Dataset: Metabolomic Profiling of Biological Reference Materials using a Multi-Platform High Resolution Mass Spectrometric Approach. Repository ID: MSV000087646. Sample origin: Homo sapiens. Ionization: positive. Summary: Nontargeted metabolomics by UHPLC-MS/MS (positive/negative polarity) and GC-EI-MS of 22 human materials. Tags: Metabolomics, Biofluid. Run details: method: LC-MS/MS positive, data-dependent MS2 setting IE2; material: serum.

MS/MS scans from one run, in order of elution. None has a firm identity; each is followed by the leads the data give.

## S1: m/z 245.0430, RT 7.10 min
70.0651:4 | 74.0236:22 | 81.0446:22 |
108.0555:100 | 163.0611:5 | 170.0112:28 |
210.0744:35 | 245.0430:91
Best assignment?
Ranked ion formulas (unconfirmed): C8H10ClN4O3+ 0.51. The first would be C8H9ClN4O3 as [M+H]+. Under C8H10ClN4O3+: fragments: 170.0112 C6H5ClN3O+, 163.0611 C7H7N4O+, 108.0555 C5H6N3+, 81.0446 C4H5N2+, 74.0236 C2H4NO2+, 70.0651 C4H8N+. Precursor loses C2H5NO2 to 170.0112.

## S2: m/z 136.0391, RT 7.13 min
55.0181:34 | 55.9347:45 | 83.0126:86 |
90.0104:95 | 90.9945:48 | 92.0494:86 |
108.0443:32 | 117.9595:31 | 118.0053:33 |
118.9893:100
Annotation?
Composition C7H6NO2+; not identified further. Estimated probability 0.99.
Candidates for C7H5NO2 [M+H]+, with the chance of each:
1H-pyrano[3,2-b]pyrrol-5-one, O=c1ccc2[nH]ccc2o1: 0.13
2H-pyrano[3,4-c]pyrrol-4-one, O=c1occc2c[nH]cc12: 0.07
O=c1ccc2c[nH]cc2o1 (in silico): 0.06
1H-pyrano[4,3-b]pyrrol-4-one, O=c1occc2[nH]ccc12: 0.05
not listed: 0.69
Peak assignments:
108.0443 C6H6NO+
92.0494 C6H6N+
83.0126 C4H3O2+
55.0181 C3H3O+

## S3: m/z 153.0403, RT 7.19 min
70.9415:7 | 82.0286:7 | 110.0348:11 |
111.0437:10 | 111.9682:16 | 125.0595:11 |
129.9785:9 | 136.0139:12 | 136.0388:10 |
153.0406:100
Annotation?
C5H5N4O2+; most likely C5H4N4O2 as [M+H]+. No structure assigned.

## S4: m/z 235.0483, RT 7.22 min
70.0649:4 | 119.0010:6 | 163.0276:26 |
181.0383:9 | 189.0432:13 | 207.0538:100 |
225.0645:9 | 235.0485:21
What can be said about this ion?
Likely metal adduct ion. Estimated probability 0.86.

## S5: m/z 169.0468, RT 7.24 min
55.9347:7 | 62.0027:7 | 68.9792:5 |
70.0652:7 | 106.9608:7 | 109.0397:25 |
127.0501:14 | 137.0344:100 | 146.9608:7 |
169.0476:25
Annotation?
Ion formula probably C6H10NaO4+. Another ion of the same compound would help confirm this. Much of the strong signal is not assigned to this ion.

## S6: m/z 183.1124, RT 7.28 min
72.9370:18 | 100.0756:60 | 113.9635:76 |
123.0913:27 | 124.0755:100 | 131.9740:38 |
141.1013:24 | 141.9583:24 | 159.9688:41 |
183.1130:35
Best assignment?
Composition C9H15N2O2+; not identified further.

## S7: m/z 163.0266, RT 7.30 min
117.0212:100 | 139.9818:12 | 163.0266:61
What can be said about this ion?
Ranked ion formulas (unconfirmed): C5H8ClN2O2+ 0.42. Precursor loses CH2O2 to 117.0212.

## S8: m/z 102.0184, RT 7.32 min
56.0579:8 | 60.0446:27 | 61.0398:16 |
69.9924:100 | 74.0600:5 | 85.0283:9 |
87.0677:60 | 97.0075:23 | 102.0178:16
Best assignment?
Ion formula probably C3H4NO3+. May be an in-source fragment.

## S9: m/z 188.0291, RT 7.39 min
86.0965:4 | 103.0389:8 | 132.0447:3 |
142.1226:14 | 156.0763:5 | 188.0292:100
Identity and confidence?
Not annotated.

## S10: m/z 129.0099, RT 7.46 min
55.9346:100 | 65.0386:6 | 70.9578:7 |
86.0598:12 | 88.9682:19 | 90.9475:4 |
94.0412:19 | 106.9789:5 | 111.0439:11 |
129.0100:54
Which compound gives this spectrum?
Composition C6H6ClO+; not identified further. This scan alone may not settle the call.

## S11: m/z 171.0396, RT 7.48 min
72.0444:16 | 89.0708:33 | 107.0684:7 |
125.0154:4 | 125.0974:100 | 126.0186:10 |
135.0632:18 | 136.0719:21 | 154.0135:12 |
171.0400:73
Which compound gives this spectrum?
Composition C8H9ClNO+; not identified further. The selected precursor is its M+1 isotope peak.

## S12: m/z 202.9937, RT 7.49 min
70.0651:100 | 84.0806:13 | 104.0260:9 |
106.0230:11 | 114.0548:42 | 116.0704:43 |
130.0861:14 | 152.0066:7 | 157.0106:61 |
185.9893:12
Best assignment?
Unassigned.

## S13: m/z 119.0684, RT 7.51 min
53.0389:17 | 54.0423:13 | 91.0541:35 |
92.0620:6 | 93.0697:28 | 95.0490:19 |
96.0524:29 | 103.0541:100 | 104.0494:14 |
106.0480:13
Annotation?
Unknown.

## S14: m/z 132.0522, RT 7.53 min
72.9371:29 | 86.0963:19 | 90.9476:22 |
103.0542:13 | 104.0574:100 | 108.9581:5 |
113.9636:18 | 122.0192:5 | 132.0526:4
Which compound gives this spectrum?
Precursor loses CO to 104.0574.

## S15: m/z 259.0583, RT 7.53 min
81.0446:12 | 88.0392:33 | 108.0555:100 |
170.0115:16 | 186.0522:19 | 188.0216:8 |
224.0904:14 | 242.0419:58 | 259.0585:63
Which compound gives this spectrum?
Low-mass fragments fit 108.0555 C5H6N3+, 88.0392 C3H6NO2+, 81.0446 C4H5N2+.
